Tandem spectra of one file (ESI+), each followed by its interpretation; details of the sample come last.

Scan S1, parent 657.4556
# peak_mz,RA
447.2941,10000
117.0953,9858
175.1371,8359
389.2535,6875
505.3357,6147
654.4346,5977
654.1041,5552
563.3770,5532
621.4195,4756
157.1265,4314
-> Best ion formula, uncertain: C34H66NaO10+. The call may need more than this one scan. Some main peaks are unassigned, so the spectrum may be mixed. Elutes at 9.6 min.

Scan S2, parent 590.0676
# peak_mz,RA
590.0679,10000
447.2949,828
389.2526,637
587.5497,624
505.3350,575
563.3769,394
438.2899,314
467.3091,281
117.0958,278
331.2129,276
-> Reads as inorganic or metal-containing ion. This scan alone may not settle the call. Elutes at 10.1 min.

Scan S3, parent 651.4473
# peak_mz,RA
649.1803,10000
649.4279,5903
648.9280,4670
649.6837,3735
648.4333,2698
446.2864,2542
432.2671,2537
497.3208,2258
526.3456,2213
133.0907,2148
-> Not annotated. Elutes at 11.3 min.

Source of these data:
Source: Mus musculus
Instrument: impact
Method: LC-MS C18 positive ESI, maXis Impact
Infection phase: post
Latitude and longitude as deposited: 32.84 N, 117.26 W
Treatment: Trypanosoma cruzi infection (CL+Luc)
Health: Chagas disease (infected)
Material: feces
Time: day 35 post-infection
Extract: 50% methanol
Keywords: Chagas, fecal, Trypanosoma cruzi
